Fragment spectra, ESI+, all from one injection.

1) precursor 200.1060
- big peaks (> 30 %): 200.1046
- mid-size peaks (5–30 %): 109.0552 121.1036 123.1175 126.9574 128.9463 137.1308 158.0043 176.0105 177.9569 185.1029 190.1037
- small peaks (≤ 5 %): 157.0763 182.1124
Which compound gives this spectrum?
Best ion formula, uncertain: C13H14NO+. This scan alone may not settle the call. Eluted at 5.5 min.

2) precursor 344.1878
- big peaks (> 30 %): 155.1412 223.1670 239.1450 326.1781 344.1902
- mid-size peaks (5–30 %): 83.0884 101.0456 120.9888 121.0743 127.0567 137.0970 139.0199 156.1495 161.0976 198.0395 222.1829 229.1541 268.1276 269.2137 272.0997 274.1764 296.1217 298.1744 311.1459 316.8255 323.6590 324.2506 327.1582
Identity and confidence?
Ion formula C17H30NO4S+; adduct and structure open. This scan alone may not settle the call. Eluted at 5.6 min.

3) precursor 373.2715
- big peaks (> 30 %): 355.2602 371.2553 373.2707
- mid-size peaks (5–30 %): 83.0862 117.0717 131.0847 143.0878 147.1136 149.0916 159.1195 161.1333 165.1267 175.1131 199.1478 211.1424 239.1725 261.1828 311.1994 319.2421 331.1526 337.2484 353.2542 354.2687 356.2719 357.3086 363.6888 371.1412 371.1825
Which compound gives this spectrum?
Ion formula C24H37O3+; adduct and structure open. Eluted at 5.6 min.

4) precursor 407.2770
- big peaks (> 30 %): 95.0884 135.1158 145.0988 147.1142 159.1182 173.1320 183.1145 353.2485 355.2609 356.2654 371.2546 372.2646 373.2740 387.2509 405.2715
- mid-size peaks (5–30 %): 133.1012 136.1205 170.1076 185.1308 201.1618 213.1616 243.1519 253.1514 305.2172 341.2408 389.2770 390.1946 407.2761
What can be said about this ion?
Likely formula C24H38O5 ([M+H]+, ion C24H39O5+). Eluted at 5.6 min.

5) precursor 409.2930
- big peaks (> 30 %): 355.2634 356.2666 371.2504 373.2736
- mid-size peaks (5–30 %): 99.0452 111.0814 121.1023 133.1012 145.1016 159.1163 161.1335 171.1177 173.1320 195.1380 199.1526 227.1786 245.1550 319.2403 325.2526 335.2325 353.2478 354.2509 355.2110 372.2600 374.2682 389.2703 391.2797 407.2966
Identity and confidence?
Likely Muricholic acid, CC(CCC(=O)O)C1CCC2C3C(O)C(O)C4CC(O)CCC4(C)C3CCC12C or a close isomer (C24H40O5, [M+H]+). Eluted at 5.6 min.
Structure candidates for C24H40O5 [M+H]+, most likely first: Muricholic acid, CC(CCC(=O)O)C1CCC2C3C(O)C(O)C4CC(O)CCC4(C)C3CCC12C 0.17 | 3alpha,11beta,12beta-Trihydroxy-5beta-cholan-24-oic Acid, CC(CCC(=O)O)C1CCC2C3CCC4CC(O)CCC4(C)C3C(O)C(O)C12C 0.04 | 3beta,5alpha,6beta-Trihydroxycholan-24-oic Acid, CC(CCC(=O)O)C1CCC2C3CC(O)C4(O)CC(O)CCC4(C)C3CCC12C 0.03 | something else 0.76
Assigned peaks: 133.1012 = C10H13+ | 145.1016 = C11H13+ | 159.1163 = C12H15+ | 173.1320 = C13H17+ | 195.1380 = C12H19O2+ | 319.2403 = C24H31+ (H10O5 lost) | 325.2526 = C23H33O+ (CH8O4 lost) | 355.2634 = C24H35O2+ (3 H2O lost) | 373.2736 = C24H37O3+ (2 H2O lost) | 391.2797 = C24H39O4+ (H2O lost)

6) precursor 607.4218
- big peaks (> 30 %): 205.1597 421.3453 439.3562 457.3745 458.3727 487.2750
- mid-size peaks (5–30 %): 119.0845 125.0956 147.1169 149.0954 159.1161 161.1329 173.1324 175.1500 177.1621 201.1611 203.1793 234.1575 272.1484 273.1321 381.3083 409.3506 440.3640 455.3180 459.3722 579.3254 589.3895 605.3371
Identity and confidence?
Best ion formula, uncertain: C35H59O8+. This scan alone may not settle the call. Eluted at 5.6 min.

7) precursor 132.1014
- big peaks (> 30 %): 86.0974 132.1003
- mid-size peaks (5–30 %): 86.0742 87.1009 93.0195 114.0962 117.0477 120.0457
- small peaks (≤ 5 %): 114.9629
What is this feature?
Ion formula C6H14NO2+; adduct and structure open. This scan alone may not settle the call. Eluted at 5.6 min.

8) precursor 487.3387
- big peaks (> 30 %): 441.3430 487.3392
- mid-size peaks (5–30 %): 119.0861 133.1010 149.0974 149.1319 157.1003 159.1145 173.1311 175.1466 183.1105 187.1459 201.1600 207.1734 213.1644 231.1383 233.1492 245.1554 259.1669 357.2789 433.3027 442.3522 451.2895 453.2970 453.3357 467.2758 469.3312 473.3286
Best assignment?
Best ion formula, uncertain: C30H47O5+. Eluted at 5.7 min.

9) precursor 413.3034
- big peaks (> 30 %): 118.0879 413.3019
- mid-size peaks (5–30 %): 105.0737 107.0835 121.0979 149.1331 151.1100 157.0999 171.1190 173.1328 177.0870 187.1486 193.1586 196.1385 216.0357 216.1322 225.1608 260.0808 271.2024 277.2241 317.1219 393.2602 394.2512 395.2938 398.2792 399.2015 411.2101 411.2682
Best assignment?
Best ion formula, uncertain: C27H41O3+. Much of the strong signal is not assigned to this ion. Eluted at 5.7 min.

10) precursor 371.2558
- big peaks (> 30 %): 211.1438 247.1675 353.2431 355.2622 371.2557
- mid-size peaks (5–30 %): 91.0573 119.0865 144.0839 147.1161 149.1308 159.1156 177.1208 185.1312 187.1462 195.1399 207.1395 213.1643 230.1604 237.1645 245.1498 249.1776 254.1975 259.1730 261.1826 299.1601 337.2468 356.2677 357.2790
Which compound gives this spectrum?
Ion formula C24H35O3+; adduct and structure open. May be an in-source fragment. Eluted at 5.7 min.

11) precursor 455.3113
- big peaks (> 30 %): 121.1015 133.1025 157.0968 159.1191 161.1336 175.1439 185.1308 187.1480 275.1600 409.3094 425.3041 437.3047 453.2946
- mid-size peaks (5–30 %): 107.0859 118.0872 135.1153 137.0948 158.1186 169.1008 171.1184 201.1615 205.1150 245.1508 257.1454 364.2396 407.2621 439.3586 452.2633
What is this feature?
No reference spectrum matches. No formula scored well. By mass alone: 169.1008 C13H13+, 121.1015 C9H13+, 107.0859 C8H11+. Eluted at 5.7 min.

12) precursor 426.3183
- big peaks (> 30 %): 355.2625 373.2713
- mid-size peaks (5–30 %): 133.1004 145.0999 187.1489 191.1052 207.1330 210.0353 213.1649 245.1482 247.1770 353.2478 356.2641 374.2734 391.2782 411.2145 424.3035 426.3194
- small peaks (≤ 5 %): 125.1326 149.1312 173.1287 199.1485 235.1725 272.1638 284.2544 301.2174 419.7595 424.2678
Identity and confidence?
Likely formula C24H40O5 ([M+NH4]+, ion C24H44NO5+). Likely class: Steroids and steroid derivatives. This scan alone may not settle the call. Eluted at 5.8 min.
Structure candidates for C24H40O5 [M+NH4]+, most likely first: cholic acid, CC(CCC(=O)O)C1CCC2C3C(O)CC4CC(O)CCC4(C)C3CC(O)C12C 0.09 | 1,3,12-Trihydroxycholan-24-oic acid, CC(CCC(=O)O)C1CCC2C3CCC4CC(O)CC(O)C4(C)C3CC(O)C12C 0.05 | 1beta,3alpha,7alpha-Trihydroxy-5beta-cholan-24-oic Acid, CC(CCC(=O)O)C1CCC2C3C(O)CC4CC(O)CC(O)C4(C)C3CCC12C 0.04 | avicholic acid, CC(CCC(=O)O)C1C(O)CC2C3C(O)CC4CC(O)CCC4(C)C3CCC21C 0.03 | something else 0.79
Assigned peaks: 125.1326 = C9H17+ | 133.1004 = C10H13+ | 145.0999 = C11H13+ | 149.1312 = C11H17+ | 191.1052 = C12H15O2+ | 355.2625 = C24H35O2+ (H9NO3 lost) | 373.2713 = C24H37O3+ (2 H2O + NH3 lost) | 426.3194 = C24H44NO5+ precursor

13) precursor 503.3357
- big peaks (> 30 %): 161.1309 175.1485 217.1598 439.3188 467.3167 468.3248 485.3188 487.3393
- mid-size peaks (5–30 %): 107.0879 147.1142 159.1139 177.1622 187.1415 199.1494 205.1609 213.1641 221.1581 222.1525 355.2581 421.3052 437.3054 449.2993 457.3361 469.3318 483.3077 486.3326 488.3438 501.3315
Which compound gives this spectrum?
Ion formula C30H47O6+; adduct and structure open. Eluted at 5.8 min.

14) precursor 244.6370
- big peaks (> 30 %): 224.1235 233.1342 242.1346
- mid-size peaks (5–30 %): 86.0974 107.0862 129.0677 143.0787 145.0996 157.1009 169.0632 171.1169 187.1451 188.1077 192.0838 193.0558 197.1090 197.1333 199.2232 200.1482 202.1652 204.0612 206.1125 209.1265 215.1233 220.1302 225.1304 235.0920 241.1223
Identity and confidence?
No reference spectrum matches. No formula scored well. Eluted at 5.8 min.

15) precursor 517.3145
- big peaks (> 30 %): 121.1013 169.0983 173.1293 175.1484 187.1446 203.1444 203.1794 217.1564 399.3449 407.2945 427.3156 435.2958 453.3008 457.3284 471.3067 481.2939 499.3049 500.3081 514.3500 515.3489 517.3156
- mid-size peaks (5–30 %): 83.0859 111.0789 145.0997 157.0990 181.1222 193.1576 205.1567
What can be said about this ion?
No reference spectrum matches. No formula scored well. Precursor loses H2O to 499.3049, 2 H2O to 481.2939, CH2O2 to 471.3067, CH2O2 + H2O to 453.3008. By mass alone: 121.1013 C9H13+, 83.0859 C6H11+. Eluted at 5.9 min.

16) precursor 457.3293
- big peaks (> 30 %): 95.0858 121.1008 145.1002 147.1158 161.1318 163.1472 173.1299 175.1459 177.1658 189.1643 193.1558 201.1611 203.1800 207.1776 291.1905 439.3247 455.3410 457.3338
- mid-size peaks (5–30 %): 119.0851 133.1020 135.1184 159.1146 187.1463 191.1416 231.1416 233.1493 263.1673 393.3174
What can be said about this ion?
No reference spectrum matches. No formula scored well. By mass alone: 163.1472 C12H19+, 161.1318 C12H17+, 147.1158 C11H15+, 145.1002 C11H13+, 121.1008 C9H13+, 119.0851 C9H11+, 95.0858 C7H11+. Eluted at 5.9 min.

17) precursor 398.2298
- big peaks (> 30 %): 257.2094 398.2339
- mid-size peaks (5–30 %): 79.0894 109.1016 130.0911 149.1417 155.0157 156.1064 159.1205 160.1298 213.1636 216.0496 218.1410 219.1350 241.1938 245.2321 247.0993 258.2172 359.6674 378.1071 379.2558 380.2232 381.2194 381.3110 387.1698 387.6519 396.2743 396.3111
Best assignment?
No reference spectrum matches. Candidate ion formulas, none certain: C24H32NO4+ (37% of fragment height). Precursor loses C2H8NO4P to 257.2094. By mass alone: 109.1016 C8H13+. Eluted at 5.9 min.

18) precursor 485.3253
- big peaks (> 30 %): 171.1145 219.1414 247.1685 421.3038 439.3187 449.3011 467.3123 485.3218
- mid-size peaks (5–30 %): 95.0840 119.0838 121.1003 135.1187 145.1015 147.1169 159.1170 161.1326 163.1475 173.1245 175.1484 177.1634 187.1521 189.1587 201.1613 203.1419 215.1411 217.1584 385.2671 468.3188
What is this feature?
[M+H]+ of C30H44O5; best candidate, uncertain: C=C(C)C1CCC2(C(=O)O)CCC3(C(=O)O)C(CCC4C5(C)CCC(=O)C(C)(C)C5CCC43C)C12. Eluted at 5.9 min.
Structure candidates for C30H44O5 [M+H]+, most likely first: C=C(C)C1CCC2(C(=O)O)CCC3(C(=O)O)C(CCC4C5(C)CCC(=O)C(C)(C)C5CCC43C)C12 0.50 | C=C(C)C1CCC2(C)C(C(=O)C=C3C4CC(C)(C(=O)O)CCC4(C)CCC32C)C1(C)CCC(=O)O 0.03 | CC1(C(=O)O)CCC2(C)CCC3(C)C(=CC(=O)C4C5(C)CCC(O)C(C)(C=O)C5CCC43C)C2C1 0.03 | something else 0.44
Assigned peaks: 95.0840 = C7H11+ | 119.0838 = C9H11+ | 121.1003 = C9H13+ | 145.1015 = C11H13+ | 147.1169 = C11H15+ | 159.1170 = C12H15+ | 161.1326 = C12H17+ | 163.1475 = C12H19+ | 171.1145 = C13H15+ | 175.1484 = C13H19+ | 177.1634 = C13H21+ | 201.1613 = C15H21+ | 203.1419 = C14H19O+ | 215.1411 = C15H19O+ | 217.1584 = C15H21O+ | 247.1685 = C16H23O2+ | 439.3187 = C29H43O3+ (CH2O2 lost) | 449.3011 = C30H41O3+ (2 H2O lost) | 467.3123 = C30H43O4+ (H2O lost) | 485.3218 = C30H45O5+ precursor

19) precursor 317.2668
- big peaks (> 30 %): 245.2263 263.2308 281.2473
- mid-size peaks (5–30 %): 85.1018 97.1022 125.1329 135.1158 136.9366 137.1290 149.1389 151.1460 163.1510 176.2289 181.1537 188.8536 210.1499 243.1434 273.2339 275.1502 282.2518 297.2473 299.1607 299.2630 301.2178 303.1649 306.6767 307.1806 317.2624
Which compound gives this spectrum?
Best ion formula, uncertain: C18H37O4+. Much of the strong signal is not assigned to this ion. Eluted at 6.0 min.

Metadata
Organism: Mus musculus
Instrument: maXis
Preparation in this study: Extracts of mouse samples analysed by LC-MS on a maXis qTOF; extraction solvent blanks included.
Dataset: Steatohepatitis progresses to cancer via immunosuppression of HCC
